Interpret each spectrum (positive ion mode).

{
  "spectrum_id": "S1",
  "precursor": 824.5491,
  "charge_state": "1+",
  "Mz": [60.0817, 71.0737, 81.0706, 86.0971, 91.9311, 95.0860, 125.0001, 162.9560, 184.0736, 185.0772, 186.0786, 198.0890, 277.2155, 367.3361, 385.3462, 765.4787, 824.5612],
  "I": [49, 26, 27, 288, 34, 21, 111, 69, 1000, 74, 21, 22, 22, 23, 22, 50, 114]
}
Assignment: Tentative composition C43H80NNaO10P+. This ion alone may not settle the call. tR 786 s.
Peak assignments: 60.0817 C3H10N+ | 86.0971 C5H12N+

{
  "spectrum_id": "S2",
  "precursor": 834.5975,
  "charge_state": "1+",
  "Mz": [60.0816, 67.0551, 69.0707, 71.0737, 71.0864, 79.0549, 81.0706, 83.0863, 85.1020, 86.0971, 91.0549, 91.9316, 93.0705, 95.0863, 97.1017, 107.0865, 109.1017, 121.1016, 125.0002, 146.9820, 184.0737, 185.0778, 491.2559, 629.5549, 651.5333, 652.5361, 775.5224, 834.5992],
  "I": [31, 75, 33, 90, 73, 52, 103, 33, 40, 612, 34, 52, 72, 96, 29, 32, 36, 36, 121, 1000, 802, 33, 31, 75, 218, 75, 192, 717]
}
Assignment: Likely formula C46H86NO8P ([M+Na]+, ion C46H86NNaO8P+). Class: Glycerophospholipids. tR 795 s.
Peak assignments: 67.0551 C5H7+ | 71.0864 C5H11+ | 79.0549 C6H7+ | 81.0706 C6H9+ | 86.0971 C5H12N+ | 93.0705 C7H9+ | 95.0863 C7H11+ | 146.9820 C2H5NaO4P+ | 775.5224 C43H77NaO8P+ | 834.5992 C46H86NNaO8P+ (precursor)

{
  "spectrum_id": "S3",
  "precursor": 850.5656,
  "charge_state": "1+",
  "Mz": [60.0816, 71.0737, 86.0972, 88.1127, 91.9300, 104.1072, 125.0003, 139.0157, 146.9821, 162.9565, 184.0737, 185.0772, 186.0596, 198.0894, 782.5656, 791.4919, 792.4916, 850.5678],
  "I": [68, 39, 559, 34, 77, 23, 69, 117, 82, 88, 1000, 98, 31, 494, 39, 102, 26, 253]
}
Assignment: Mass differences fit C3H9N to 791.4919. Low-mass fragments fit 86.0972 C5H12N+, 60.0816 C3H10N+. tR 789 s.

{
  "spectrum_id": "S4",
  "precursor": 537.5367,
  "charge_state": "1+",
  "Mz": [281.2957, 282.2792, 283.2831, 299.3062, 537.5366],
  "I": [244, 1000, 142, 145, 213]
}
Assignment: Tentatively N-[2-(hexadecanoylamino)ethyl]hexadecanamide, CCCCCCCCCCCCCCCC(=O)NCCNC(=O)CCCCCCCCCCCCCCC or a related isomer (C34H68N2O2, [M+H]+). Class: Fatty Acyls. tR 790 s.
Peak assignments: 281.2957 C18H37N2+ | 282.2792 C18H36NO+ | 299.3062 C18H39N2O+ | 537.5366 C34H69N2O2+ (precursor)
Candidates for C34H68N2O2 [M+H]+, with the chance of each: N-[2-(hexadecanoylamino)ethyl]hexadecanamide, CCCCCCCCCCCCCCCC(=O)NCCNC(=O)CCCCCCCCCCCCCCC, p=68% | other, p=32%

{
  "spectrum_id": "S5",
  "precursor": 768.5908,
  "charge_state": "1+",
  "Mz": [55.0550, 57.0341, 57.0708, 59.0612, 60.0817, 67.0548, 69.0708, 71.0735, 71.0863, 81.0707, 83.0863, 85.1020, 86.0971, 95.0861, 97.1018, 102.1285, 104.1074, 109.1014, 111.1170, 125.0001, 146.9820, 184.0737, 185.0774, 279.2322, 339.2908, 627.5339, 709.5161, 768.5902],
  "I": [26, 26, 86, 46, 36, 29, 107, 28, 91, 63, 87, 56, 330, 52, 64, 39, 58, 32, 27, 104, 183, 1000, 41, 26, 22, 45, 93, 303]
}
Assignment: Tentative composition C44H83NO7P+. Class: Glycerophospholipids. tR 798 s.
Peak assignments: 57.0708 C4H9+ | 69.0708 C5H9+ | 71.0863 C5H11+ | 81.0707 C6H9+ | 83.0863 C6H11+ | 85.1020 C6H13+ | 86.0971 C5H12N+ | 95.0861 C7H11+ | 97.1018 C7H13+ | 104.1074 C5H14NO+ | 125.0001 C2H6O4P+ | 184.0737 C5H15NO4P+ | 709.5161 C41H74O7P+ | 768.5902 C44H83NO7P+ (precursor)

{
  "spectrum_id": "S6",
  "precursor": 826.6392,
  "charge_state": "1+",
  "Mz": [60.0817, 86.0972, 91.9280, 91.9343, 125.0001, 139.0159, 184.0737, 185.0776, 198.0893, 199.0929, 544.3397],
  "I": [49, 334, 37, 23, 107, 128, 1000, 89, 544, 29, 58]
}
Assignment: Likely formula C47H88NO8P ([M+H]+, ion C47H89NO8P+). Class: Glycerophospholipids. tR 788 s.
Peak assignments: 60.0817 C3H10N+ | 86.0972 C5H12N+ | 125.0001 C2H6O4P+ | 139.0159 C3H8O4P+ | 184.0737 C5H15NO4P+ | 198.0893 C6H17NO4P+ | 544.3397 C28H51NO7P+

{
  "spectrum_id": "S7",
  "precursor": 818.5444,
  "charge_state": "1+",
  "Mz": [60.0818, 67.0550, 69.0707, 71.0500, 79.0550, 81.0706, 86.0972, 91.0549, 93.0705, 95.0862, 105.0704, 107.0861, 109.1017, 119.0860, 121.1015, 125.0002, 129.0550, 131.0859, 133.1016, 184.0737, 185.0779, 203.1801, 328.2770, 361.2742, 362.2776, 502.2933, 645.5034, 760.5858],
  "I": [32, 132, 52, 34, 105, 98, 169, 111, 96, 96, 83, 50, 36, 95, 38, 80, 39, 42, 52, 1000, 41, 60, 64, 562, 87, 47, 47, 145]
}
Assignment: Low-mass fragments fit 133.1016 C10H13+, 119.0860 C9H11+, 105.0704 C8H9+, 95.0862 C7H11+, 93.0705 C7H9+, 91.0549 C7H7+, 86.0972 C5H12N+, 81.0706 C6H9+, 79.0550 C6H7+, 69.0707 C5H9+, 67.0550 C5H7+. tR 791 s.

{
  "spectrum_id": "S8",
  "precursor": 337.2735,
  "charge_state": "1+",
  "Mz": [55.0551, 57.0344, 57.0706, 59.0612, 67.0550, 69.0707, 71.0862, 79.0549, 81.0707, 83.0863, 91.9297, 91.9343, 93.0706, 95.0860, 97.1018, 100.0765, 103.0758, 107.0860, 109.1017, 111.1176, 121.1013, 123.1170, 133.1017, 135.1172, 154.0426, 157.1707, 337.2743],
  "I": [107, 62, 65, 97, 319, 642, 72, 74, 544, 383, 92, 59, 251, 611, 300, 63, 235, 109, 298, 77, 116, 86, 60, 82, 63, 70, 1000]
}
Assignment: Tentatively the lipid MG 18:2 (C21H38O4, [M+H-H2O]+). tR 789 s.
Peak assignments: 55.0551 C4H7+ | 57.0344 C3H5O+ | 57.0706 C4H9+ | 67.0550 C5H7+ | 69.0707 C5H9+ | 71.0862 C5H11+ | 79.0549 C6H7+ | 81.0707 C6H9+ | 83.0863 C6H11+ | 93.0706 C7H9+ | 95.0860 C7H11+ | 97.1018 C7H13+ | 103.0758 C5H11O2+ | 107.0860 C8H11+ | 109.1017 C8H13+ | 111.1176 C8H15+ | 121.1013 C9H13+ | 123.1170 C9H15+ | 133.1017 C10H13+ | 135.1172 C10H15+ | 337.2743 C21H37O3+ (precursor)

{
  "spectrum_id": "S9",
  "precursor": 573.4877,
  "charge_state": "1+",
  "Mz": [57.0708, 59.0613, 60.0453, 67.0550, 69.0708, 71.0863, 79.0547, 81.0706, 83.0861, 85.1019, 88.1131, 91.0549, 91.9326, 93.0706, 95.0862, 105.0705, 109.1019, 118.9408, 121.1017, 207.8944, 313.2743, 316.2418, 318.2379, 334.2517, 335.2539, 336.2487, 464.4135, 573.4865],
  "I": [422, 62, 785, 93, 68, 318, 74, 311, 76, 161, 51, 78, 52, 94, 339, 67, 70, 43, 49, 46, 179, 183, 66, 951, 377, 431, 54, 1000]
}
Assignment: Tentative composition C37H65O4+. tR 793 s.
Peak assignments: 57.0708 C4H9+ | 67.0550 C5H7+ | 69.0708 C5H9+ | 71.0863 C5H11+ | 79.0547 C6H7+ | 81.0706 C6H9+ | 83.0861 C6H11+ | 85.1019 C6H13+ | 91.0549 C7H7+ | 93.0706 C7H9+ | 95.0862 C7H11+ | 105.0705 C8H9+ | 109.1019 C8H13+ | 121.1017 C9H13+ | 313.2743 C19H37O3+ | 573.4865 C37H65O4+ (precursor)

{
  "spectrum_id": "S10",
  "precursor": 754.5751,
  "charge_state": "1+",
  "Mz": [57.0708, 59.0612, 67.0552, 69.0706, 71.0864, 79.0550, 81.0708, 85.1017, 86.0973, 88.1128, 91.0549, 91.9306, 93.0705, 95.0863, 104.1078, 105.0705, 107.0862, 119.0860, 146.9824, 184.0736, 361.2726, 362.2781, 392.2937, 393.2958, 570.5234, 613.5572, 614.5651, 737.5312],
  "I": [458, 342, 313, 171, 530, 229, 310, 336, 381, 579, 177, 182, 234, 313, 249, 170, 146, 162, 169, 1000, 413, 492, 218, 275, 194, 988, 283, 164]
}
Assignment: Tentative composition C43H81NO7P+. Class: Glycerophospholipids. tR 795 s.
Peak assignments: 57.0708 C4H9+ | 67.0552 C5H7+ | 69.0706 C5H9+ | 71.0864 C5H11+ | 79.0550 C6H7+ | 81.0708 C6H9+ | 85.1017 C6H13+ | 86.0973 C5H12N+ | 88.1128 C5H14N+ | 91.0549 C7H7+ | 93.0705 C7H9+ | 95.0863 C7H11+ | 104.1078 C5H14NO+ | 105.0705 C8H9+ | 107.0862 C8H11+ | 119.0860 C9H11+ | 184.0736 C5H15NO4P+ | 361.2726 C23H37O3+ | 613.5572 C41H73O3+ | 614.5651 C37H77NO3P+

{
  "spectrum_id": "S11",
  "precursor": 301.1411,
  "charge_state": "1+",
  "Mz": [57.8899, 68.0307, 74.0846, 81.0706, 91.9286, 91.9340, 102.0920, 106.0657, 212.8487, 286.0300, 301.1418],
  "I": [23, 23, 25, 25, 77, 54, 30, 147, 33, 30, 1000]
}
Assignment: Low-mass fragments fit 106.0657 C7H8N+, 81.0706 C6H9+. tR 796 s.

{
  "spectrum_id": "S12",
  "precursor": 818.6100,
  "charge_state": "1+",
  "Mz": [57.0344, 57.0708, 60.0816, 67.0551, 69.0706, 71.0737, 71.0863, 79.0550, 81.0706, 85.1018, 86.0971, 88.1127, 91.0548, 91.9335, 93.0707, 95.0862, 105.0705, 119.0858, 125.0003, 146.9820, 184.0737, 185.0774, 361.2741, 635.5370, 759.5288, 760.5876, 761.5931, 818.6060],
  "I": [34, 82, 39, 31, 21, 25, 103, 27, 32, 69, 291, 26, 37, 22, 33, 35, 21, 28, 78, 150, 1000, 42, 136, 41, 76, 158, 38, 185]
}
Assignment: Tentatively the lipid PC O-40:7 (C48H84NO7P, [M+H]+). This scan alone may not settle the call. tR 797 s.
Peak assignments: 57.0708 C4H9+ | 71.0863 C5H11+ | 85.1018 C6H13+ | 86.0971 C5H12N+ | 125.0003 C2H6O4P+ | 184.0737 C5H15NO4P+ | 361.2741 C23H37O3+ | 818.6060 C48H85NO7P+ (precursor)

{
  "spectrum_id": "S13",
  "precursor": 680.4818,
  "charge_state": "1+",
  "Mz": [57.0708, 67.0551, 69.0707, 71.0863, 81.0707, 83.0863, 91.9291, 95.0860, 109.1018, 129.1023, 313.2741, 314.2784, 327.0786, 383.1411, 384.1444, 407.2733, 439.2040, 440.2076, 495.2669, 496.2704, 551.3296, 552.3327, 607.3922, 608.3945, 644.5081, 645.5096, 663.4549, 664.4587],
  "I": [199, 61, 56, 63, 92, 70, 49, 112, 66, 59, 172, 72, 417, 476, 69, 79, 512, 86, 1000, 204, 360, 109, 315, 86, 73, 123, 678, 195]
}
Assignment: Likely Tris(2,4-di-tert-butylphenyl)phosphate, CC(C)(C)c1ccc(OP(=O)(Oc2ccc(C(C)(C)C)cc2C(C)(C)C)Oc2ccc(C(C)(C)C)cc2C(C)(C)C)c(C(C)(C)C)c1 (C42H63O4P, [M+NH4]+). Class: Organic phosphoric acids and derivatives. tR 791 s.
Peak assignments: 57.0708 C4H9+ (piece *C(C)(C)C) | 67.0551 C5H7+ | 69.0707 C5H9+ | 71.0863 C5H11+ | 81.0707 C6H9+ | 83.0863 C6H11+ | 95.0860 C7H11+ | 109.1018 C8H13+ | 327.0786 C18H16O4P+ | 383.1411 C22H24O4P+ | 407.2733 C24H40O3P+ | 439.2040 C26H32O4P+ | 495.2669 C30H40O4P+ | 551.3296 C34H48O4P+ | 607.3922 C38H56O4P+ | 663.4549 C42H64O4P+
Candidates for C42H63O4P [M+NH4]+, with the chance of each: Tris(2,4-di-tert-butylphenyl)phosphate, CC(C)(C)c1ccc(OP(=O)(Oc2ccc(C(C)(C)C)cc2C(C)(C)C)Oc2ccc(C(C)(C)C)cc2C(C)(C)C)c(C(C)(C)C)c1, p=83% | other, p=17%

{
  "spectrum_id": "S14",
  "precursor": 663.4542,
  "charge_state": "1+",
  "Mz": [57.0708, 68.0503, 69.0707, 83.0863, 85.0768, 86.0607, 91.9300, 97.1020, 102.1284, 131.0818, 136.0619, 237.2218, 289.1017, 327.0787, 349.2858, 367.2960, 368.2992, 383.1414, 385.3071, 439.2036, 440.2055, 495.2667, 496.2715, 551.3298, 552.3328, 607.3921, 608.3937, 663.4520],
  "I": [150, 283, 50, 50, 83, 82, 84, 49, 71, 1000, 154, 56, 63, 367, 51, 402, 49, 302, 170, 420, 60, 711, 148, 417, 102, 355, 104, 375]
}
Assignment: Ion formula C42H64O4P+; adduct and structure open. tR 797 s.
Peak assignments: 57.0708 C4H9+ | 69.0707 C5H9+ | 83.0863 C6H11+ | 97.1020 C7H13+ | 237.2218 C16H29O+ | 327.0787 C18H16O4P+ | 349.2858 C19H42O3P+ | 367.2960 C19H44O4P+ | 383.1414 C22H24O4P+ | 439.2036 C26H32O4P+ | 495.2667 C30H40O4P+ | 551.3298 C34H48O4P+ | 607.3921 C38H56O4P+ | 663.4520 C42H64O4P+ (precursor)

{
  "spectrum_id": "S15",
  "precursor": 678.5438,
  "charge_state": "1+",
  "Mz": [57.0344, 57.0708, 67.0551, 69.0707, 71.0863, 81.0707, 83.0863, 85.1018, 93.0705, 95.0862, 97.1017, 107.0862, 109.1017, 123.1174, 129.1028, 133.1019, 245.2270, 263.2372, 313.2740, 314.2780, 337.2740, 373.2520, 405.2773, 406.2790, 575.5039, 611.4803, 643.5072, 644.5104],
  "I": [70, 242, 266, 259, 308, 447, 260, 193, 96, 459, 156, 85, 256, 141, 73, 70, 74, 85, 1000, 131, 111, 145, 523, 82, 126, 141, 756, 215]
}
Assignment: Mass differences fit H2O + NH3 to 643.5072. Low-mass fragments fit 133.1019 C10H13+, 123.1174 C9H15+, 109.1017 C8H13+, 107.0862 C8H11+, 97.1017 C7H13+, 95.0862 C7H11+, 93.0705 C7H9+, 85.1018 C6H13+, 83.0863 C6H11+, 81.0707 C6H9+, 71.0863 C5H11+, 69.0707 C5H9+, 67.0551 C5H7+, 57.0708 C4H9+, 57.0344 C3H5O+. Candidate ion formulas, none certain: C44H72NO4+, score 0.34. tR 792 s.

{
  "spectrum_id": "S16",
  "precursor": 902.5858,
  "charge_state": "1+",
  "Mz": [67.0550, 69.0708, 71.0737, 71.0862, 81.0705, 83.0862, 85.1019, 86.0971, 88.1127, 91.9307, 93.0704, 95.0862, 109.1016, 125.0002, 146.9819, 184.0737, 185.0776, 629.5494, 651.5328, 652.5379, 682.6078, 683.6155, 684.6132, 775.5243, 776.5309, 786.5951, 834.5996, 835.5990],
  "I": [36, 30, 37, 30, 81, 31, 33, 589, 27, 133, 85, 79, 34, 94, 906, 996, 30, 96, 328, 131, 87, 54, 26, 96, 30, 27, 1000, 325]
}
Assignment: Tentative composition C49H86NNaO10P+. This ion alone may not settle the call. tR 797 s.
Peak assignments: 81.0705 C6H9+ | 86.0971 C5H12N+ | 93.0704 C7H9+ | 95.0862 C7H11+ | 146.9819 C2H5NaO4P+

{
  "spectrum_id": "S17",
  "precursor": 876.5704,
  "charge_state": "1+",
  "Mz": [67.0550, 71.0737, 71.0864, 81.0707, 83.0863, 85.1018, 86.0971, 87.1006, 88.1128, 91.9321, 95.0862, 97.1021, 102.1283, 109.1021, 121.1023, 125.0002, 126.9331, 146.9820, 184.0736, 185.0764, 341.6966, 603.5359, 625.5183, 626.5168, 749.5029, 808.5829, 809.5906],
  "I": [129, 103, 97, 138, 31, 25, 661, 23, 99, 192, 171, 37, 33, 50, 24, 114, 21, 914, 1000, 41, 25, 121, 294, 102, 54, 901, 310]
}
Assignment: Low-mass fragments fit 109.1021 C8H13+, 95.0862 C7H11+, 88.1128 C5H14N+, 86.0971 C5H12N+, 81.0707 C6H9+, 71.0864 C5H11+, 67.0550 C5H7+. tR 798 s.

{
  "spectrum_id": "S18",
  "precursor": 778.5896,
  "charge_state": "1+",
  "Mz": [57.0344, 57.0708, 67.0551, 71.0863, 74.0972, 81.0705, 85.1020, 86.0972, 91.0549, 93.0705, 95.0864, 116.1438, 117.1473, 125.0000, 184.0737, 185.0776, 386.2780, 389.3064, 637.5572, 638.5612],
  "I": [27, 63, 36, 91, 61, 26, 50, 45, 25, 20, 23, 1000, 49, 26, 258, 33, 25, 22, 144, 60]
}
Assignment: Low-mass fragments fit 116.1438 C7H18N+, 74.0972 C4H12N+, 71.0863 C5H11+, 57.0708 C4H9+. tR 792 s.

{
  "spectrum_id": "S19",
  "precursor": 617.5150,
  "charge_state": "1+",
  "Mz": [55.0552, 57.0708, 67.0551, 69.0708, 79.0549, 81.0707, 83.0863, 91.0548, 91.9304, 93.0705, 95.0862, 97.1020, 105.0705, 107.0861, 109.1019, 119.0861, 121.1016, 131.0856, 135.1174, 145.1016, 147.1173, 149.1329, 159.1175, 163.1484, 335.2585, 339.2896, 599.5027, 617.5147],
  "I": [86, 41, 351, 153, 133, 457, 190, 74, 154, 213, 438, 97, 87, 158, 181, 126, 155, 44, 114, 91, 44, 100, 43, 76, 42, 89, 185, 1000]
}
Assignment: Tentative composition C39H69O5+. tR 786 s.
Peak assignments: 55.0552 C4H7+ | 57.0708 C4H9+ | 67.0551 C5H7+ | 69.0708 C5H9+ | 79.0549 C6H7+ | 81.0707 C6H9+ | 83.0863 C6H11+ | 91.0548 C7H7+ | 93.0705 C7H9+ | 95.0862 C7H11+ | 97.1020 C7H13+ | 105.0705 C8H9+ | 107.0861 C8H11+ | 109.1019 C8H13+ | 119.0861 C9H11+ | 121.1016 C9H13+ | 131.0856 C10H11+ | 135.1174 C10H15+ | 145.1016 C11H13+ | 147.1173 C11H15+ | 149.1329 C11H17+ | 159.1175 C12H15+ | 163.1484 C12H19+ | 335.2585 C21H35O3+ | 339.2896 C21H39O3+ | 599.5027 C39H67O4+ | 617.5147 C39H69O5+ (precursor)

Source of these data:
Species: Homo sapiens
Acquired on: Q-Exactive
Preparation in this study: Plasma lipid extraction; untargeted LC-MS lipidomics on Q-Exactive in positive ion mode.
Method: positive mode LC-MS, Q-Exactive
Material: plasma
Clinical group: normal control
Dataset: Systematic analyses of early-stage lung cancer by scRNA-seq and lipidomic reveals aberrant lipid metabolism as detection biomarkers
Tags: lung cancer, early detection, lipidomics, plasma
